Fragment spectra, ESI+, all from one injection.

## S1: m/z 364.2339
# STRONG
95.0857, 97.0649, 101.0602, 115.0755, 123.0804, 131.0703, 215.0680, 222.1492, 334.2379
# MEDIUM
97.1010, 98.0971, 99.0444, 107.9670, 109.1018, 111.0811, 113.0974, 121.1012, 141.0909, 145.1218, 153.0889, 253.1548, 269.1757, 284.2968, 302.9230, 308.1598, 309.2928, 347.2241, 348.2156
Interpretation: By mass alone: 121.1012 C9H13+, 113.0974 C7H13O+, 109.1018 C8H13+, 98.0971 C6H12N+, 97.1010 C7H13+, 95.0857 C7H11+. Tentative formulas, best first: C17H34NO7+ 0.26. RT = 263 s

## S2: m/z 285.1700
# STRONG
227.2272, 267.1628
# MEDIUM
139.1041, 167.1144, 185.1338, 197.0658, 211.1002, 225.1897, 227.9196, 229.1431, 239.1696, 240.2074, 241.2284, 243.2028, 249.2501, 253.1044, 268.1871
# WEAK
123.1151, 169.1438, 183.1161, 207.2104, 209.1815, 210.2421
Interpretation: Ion formula probably C15H25O5+. Some main peaks are unassigned, so the spectrum may be mixed. RT = 265 s

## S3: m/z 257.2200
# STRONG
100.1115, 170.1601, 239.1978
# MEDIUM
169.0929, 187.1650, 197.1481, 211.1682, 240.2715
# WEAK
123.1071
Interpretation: The ion is C14H29N2O2+. This scan alone may not settle the call. Some main peaks are unassigned, so the spectrum may be mixed. RT = 267 s

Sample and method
Organism: Mus musculus; MERS coronavirus
Mass spectrometer: LTQ Orbitrap Velos
Study design: Lipidomics of lungs from hDPP4 transgenic mice infected with mouse-adapted icMERS-CoV at two doses, compared with mock-infected controls, sampled on days 2, 4 and 7. The study is part of a multi-omics compendium of host responses to viral infection.
This injection: method: lipidomics LC-MS/MS positive mode, LTQ Orbitrap Velos, HSS T3; dose: 5x10^4 pfu; time: day 2; treatment: icMERS-CoV MA1 infection, 5x10^4 pfu; strain: C57BL/6J-hDPP4; material: lung
Data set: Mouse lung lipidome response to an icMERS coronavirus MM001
